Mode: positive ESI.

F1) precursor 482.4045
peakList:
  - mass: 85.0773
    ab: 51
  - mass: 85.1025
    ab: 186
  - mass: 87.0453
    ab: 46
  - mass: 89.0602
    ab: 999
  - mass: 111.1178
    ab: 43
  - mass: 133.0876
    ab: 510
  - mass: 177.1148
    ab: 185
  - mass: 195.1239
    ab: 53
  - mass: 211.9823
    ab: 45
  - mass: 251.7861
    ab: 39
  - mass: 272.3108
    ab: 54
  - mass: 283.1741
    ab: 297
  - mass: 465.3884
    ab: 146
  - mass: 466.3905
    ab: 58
C25H56NO7+; most likely C25H52O7 as [M+NH4]+. No structure assigned. Likely class: Organooxygen compounds. This scan alone may not settle the call. It comes off at 6.4 min.
Peak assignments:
111.1178 = C8H15+
Possible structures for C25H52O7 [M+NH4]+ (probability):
CCCCCCCCCCCCCOCCOCCOCCOCCOCCOCCO, p=30%
CC(C)CCCCCCCCCCOCCOCCOCCOCCOCCOCCO, p=11%
something else, p=59%

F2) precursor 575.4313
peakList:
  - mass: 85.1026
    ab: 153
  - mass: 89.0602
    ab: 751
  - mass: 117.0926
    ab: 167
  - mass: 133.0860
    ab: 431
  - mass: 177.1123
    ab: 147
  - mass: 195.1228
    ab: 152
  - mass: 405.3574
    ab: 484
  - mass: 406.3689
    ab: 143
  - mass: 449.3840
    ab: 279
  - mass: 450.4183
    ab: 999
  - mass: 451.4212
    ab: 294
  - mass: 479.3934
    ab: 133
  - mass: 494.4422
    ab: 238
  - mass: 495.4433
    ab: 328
By mass alone: 133.0860 C6H13O3+, 89.0602 C4H9O2+. Often a marker: 133.0860 (polyethylene glycol unit), 89.0602 (polyethylene glycol unit); isomers are possible. No confident formula. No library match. It comes off at 6.3 min.

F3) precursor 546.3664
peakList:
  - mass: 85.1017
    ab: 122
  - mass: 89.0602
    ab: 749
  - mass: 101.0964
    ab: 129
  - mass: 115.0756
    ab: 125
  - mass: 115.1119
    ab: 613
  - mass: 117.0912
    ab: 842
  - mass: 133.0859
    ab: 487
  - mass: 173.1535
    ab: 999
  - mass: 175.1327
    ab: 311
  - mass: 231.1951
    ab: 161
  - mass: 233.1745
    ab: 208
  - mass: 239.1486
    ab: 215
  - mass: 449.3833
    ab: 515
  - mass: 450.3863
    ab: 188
C25H56NO9S+; most likely C25H52O9S as [M+NH4]+. No structure assigned. This scan alone may not settle the call. It comes off at 6.3 min.
Peak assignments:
449.3833 = C25H53O6+ (loss of H3NO3S)
239.1486 = C10H23O6+
233.1745 = C12H25O4+
231.1951 = C13H27O3+
175.1327 = C9H19O3+
173.1535 = C10H21O2+
133.0859 = C6H13O3+
117.0912 = C6H13O2+
115.1119 = C7H15O+
115.0756 = C6H11O2+
101.0964 = C6H13O+
89.0602 = C4H9O2+
85.1017 = C6H13+
Possible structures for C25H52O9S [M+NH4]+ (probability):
CCCCCCCCCCCCCCCOCCOCCOCCOCCOCCOS(=O)(=O)O, p=38%
something else, p=62%

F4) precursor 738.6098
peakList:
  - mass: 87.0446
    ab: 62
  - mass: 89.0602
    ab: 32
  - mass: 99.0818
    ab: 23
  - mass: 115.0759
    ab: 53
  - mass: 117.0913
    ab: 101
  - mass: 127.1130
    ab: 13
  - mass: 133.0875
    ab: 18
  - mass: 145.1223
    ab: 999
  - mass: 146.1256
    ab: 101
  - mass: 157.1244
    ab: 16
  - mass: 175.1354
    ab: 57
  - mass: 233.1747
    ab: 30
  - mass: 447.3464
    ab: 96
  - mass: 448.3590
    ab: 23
Tentative composition C40H84NO10+. This ion alone may not settle the call. It comes off at 6.4 min.
Peak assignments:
145.1223 = C8H17O2+
117.0913 = C6H13O2+
115.0759 = C6H11O2+
87.0446 = C4H7O2+

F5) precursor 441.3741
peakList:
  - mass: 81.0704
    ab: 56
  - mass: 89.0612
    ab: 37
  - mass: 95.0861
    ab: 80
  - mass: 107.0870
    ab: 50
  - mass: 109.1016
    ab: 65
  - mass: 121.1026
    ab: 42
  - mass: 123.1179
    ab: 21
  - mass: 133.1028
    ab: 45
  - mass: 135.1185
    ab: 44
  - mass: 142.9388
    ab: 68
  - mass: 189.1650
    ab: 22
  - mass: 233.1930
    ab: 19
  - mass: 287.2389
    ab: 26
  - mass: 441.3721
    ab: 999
Ion formula C30H49O2+; adduct and structure open. This scan alone may not settle the call. It comes off at 6.1 min.

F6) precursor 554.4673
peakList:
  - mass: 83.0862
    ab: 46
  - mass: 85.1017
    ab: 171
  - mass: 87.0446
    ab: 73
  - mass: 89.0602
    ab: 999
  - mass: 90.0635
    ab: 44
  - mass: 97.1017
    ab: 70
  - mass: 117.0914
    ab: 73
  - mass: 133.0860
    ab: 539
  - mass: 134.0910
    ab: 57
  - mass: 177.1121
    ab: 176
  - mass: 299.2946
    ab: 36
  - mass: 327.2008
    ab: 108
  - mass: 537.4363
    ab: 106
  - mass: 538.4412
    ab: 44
By mass alone: 133.0860 C6H13O3+, 117.0914 C6H13O2+, 97.1017 C7H13+, 89.0602 C4H9O2+, 87.0446 C4H7O2+, 85.1017 C6H13+. Often a marker: 133.0860 (polyethylene glycol unit), 89.0602 (polyethylene glycol unit); isomers are possible. No confident formula. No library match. It comes off at 6.3 min.

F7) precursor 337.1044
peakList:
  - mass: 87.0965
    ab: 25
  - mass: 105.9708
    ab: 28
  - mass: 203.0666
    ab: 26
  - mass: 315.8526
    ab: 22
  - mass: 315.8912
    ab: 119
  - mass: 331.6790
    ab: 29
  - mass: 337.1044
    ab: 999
Ion formula C18H18NaO5+; adduct and structure open. This ion alone may not settle the call. It comes off at 8.6 min.

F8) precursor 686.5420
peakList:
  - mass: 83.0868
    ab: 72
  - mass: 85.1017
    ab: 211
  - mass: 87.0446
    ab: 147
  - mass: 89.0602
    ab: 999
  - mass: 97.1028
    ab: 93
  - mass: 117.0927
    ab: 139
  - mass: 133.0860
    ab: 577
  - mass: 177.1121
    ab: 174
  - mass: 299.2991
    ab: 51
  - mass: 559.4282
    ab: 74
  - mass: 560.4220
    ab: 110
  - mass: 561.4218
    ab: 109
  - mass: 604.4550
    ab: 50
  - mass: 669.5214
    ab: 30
[M+NH4]+ of C35H72O11; a weak lead is CCCCCCCCCCCCCCCOCCOCCOCCOCCOCCOCCOCCOCCOCCOCCO or something close to it. This scan alone may not settle the call. It comes off at 6.3 min.
Peak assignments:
177.1121 = C8H17O4+
133.0860 = C6H13O3+
89.0602 = C4H9O2+
87.0446 = C4H7O2+
85.1017 = C6H13+
Possible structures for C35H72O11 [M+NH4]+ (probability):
CCCCCCCCCCCCCCCOCCOCCOCCOCCOCCOCCOCCOCCOCCOCCO, p=57%
something else, p=43%

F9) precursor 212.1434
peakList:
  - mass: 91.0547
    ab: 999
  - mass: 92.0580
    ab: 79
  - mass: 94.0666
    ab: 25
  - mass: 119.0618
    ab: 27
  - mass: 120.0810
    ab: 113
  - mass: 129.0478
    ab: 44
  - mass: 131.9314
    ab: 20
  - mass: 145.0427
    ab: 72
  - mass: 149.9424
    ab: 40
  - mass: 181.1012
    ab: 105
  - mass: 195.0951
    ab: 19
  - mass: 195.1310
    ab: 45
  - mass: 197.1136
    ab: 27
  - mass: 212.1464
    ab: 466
Likely dibemethine, CN(Cc1ccccc1)Cc1ccccc1 (C15H17N, [M+H]+). Likely class: Benzene and substituted derivatives. It comes off at 7.7 min.
Peak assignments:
181.1012 = C14H13+ (loss of CH5N)
120.0810 = C8H10N+ (loss of C7H8)
91.0547 = C7H7+ benzyl/tropylium
Possible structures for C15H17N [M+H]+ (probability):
dibemethine, CN(Cc1ccccc1)Cc1ccccc1, p=78%
something else, p=22%

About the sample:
Organism: Homo sapiens
MS platform: Q Exactive
Preparation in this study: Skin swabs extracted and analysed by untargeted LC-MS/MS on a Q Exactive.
This injection: material: skin swab
Dataset: MS Person Group 2
Repository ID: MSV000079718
